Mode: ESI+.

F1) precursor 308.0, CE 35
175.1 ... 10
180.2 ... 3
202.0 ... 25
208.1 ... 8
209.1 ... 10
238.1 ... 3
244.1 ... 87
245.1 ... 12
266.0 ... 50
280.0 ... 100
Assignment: Likely inorganic or metal-containing ion. This scan alone may not settle the call. Observed at 56.4 min.

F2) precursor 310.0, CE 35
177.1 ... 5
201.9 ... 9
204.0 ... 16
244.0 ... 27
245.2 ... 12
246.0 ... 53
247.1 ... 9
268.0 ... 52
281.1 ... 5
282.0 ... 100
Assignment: Likely inorganic or metal-containing ion. This scan alone may not settle the call. Observed at 56.4 min.

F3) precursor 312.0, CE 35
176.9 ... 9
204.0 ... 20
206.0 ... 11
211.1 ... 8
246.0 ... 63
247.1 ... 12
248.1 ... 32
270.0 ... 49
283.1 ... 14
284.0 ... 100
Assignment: Likely inorganic or metal-containing ion. This scan alone may not settle the call. Observed at 56.5 min.

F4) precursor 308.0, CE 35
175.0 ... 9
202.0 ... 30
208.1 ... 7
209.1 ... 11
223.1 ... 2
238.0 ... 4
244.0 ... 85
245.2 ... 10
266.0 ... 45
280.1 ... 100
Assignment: Likely inorganic or metal-containing ion. This scan alone may not settle the call. Observed at 56.5 min.

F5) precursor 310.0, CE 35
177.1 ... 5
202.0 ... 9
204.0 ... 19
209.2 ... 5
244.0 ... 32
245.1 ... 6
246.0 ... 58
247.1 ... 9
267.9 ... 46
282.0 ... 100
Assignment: Likely inorganic or metal-containing ion. This scan alone may not settle the call. Observed at 56.5 min.

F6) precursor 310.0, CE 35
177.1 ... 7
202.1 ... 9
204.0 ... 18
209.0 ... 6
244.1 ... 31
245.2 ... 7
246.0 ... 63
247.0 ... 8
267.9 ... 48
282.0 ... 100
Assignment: Likely inorganic or metal-containing ion. This scan alone may not settle the call. Observed at 56.5 min.

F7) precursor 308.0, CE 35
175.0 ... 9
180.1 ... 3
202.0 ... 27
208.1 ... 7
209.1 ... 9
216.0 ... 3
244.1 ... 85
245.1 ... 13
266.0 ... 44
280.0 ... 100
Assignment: Likely inorganic or metal-containing ion. This scan alone may not settle the call. Observed at 56.5 min.

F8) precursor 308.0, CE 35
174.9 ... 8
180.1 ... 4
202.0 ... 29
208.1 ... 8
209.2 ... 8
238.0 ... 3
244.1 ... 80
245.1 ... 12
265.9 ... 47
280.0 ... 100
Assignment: Likely inorganic or metal-containing ion. This scan alone may not settle the call. Observed at 56.5 min.

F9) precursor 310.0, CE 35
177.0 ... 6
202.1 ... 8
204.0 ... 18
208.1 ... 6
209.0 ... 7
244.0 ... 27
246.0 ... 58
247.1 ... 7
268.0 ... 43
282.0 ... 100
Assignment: Likely inorganic or metal-containing ion. This scan alone may not settle the call. Observed at 56.5 min.

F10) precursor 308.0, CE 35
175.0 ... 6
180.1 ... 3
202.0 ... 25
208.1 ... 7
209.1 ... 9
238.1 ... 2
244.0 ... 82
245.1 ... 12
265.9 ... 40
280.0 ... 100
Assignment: Likely inorganic or metal-containing ion. This scan alone may not settle the call. Observed at 56.5 min.

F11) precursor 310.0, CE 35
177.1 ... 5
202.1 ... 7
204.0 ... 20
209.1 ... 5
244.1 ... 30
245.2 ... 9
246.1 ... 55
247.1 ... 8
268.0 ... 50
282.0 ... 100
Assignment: Likely inorganic or metal-containing ion. This scan alone may not settle the call. Observed at 56.5 min.

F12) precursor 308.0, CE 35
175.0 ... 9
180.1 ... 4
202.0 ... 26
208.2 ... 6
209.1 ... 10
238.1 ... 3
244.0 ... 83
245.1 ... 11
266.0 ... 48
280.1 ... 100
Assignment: Likely inorganic or metal-containing ion. This scan alone may not settle the call. Observed at 56.6 min.

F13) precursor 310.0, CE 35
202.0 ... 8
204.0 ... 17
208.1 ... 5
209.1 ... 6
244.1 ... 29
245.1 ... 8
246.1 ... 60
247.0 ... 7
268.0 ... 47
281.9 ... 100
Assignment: Likely inorganic or metal-containing ion. This scan alone may not settle the call. Observed at 56.6 min.

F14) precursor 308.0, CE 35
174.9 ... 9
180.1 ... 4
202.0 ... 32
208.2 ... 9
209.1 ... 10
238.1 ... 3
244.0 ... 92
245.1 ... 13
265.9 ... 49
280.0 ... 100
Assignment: Likely inorganic or metal-containing ion. This scan alone may not settle the call. Observed at 56.6 min.

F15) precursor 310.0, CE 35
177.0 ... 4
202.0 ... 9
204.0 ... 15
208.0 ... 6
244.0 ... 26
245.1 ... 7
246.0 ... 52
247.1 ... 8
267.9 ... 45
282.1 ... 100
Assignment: Likely inorganic or metal-containing ion. This scan alone may not settle the call. Observed at 56.6 min.

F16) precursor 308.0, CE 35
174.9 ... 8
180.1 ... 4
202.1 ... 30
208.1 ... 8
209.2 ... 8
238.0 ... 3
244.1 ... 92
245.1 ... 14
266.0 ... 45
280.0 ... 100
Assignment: Likely inorganic or metal-containing ion. This scan alone may not settle the call. Observed at 56.6 min.

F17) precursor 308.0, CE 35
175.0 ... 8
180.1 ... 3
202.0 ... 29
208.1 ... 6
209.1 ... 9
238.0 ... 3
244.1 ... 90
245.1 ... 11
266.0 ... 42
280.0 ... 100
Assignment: Likely inorganic or metal-containing ion. This scan alone may not settle the call. Observed at 56.6 min.

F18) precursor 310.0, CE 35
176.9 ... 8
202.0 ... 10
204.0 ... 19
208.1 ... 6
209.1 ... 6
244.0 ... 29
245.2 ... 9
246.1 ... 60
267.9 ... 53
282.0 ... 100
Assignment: Likely inorganic or metal-containing ion. Observed at 56.6 min.

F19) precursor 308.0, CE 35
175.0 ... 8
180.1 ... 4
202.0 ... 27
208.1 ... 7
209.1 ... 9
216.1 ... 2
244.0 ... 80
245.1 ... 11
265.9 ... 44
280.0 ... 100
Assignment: Likely inorganic or metal-containing ion. This scan alone may not settle the call. Observed at 56.7 min.

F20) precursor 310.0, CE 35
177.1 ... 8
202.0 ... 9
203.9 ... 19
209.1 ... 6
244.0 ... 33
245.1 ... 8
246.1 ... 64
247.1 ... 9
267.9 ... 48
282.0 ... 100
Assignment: Likely inorganic or metal-containing ion. This scan alone may not settle the call. Observed at 56.7 min.

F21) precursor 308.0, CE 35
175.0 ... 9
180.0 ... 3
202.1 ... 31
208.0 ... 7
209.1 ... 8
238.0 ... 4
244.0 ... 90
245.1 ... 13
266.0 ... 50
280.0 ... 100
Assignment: Likely inorganic or metal-containing ion. This scan alone may not settle the call. Observed at 56.7 min.

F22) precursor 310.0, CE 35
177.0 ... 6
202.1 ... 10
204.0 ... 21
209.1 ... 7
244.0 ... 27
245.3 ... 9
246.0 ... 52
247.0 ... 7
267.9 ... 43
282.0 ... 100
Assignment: Likely inorganic or metal-containing ion. This scan alone may not settle the call. Observed at 56.7 min.

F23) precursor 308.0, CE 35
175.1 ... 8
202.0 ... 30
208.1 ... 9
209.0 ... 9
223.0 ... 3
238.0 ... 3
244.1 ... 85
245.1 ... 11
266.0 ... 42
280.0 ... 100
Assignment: Likely inorganic or metal-containing ion. This scan alone may not settle the call. Observed at 56.7 min.

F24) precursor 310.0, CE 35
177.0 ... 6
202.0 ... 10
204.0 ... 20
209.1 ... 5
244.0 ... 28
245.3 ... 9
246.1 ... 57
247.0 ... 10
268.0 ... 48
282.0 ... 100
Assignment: Likely inorganic or metal-containing ion. This scan alone may not settle the call. Observed at 56.7 min.

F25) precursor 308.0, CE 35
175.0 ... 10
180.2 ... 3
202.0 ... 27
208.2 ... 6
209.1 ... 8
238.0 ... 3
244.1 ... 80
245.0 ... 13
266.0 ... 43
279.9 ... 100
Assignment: Likely inorganic or metal-containing ion. This scan alone may not settle the call. Observed at 56.7 min.

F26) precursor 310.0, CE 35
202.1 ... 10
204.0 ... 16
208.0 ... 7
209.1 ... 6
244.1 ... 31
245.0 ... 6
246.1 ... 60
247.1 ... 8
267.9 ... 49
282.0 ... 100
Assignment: Likely inorganic or metal-containing ion. This scan alone may not settle the call. Observed at 56.7 min.

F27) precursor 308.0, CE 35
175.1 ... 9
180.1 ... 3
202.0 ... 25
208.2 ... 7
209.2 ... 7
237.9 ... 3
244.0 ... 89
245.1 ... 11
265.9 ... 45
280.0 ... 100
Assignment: Likely inorganic or metal-containing ion. This scan alone may not settle the call. Observed at 56.8 min.

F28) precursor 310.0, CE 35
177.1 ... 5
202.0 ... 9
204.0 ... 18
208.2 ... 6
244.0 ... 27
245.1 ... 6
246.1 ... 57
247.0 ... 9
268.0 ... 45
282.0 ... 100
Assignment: Likely inorganic or metal-containing ion. This scan alone may not settle the call. Observed at 56.8 min.

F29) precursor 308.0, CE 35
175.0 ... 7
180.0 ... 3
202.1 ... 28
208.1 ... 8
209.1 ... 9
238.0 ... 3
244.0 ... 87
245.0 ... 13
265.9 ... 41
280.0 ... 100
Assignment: Likely inorganic or metal-containing ion. This scan alone may not settle the call. Observed at 56.8 min.

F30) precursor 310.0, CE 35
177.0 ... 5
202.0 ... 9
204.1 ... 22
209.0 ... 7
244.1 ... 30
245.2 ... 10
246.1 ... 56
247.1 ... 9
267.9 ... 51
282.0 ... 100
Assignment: Likely inorganic or metal-containing ion. This scan alone may not settle the call. Observed at 56.8 min.

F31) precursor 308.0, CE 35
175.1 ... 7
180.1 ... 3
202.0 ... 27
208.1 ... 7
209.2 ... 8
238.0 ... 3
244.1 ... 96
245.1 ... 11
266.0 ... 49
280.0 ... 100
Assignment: Likely inorganic or metal-containing ion. Observed at 56.8 min.

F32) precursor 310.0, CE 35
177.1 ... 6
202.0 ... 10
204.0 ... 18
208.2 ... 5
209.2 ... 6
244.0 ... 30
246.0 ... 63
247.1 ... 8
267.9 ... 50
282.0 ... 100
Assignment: Likely inorganic or metal-containing ion. This scan alone may not settle the call. Observed at 56.8 min.

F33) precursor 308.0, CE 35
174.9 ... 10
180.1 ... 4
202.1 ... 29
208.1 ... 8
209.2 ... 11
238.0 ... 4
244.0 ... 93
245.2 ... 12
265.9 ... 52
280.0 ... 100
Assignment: Likely inorganic or metal-containing ion. This scan alone may not settle the call. Observed at 56.8 min.

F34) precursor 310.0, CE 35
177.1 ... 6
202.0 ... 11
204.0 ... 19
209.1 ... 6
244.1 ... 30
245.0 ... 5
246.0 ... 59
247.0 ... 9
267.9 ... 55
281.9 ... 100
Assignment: Likely inorganic or metal-containing ion. This scan alone may not settle the call. Observed at 56.8 min.

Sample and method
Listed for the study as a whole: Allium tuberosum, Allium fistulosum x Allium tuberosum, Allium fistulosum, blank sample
MS platform: LTQ-FT (Thermo Fisher Scientific)
This injection: cultivar: Nakamidori; organism: Allium fistulosum x Allium tuberosum; tissue: leaf
Dataset: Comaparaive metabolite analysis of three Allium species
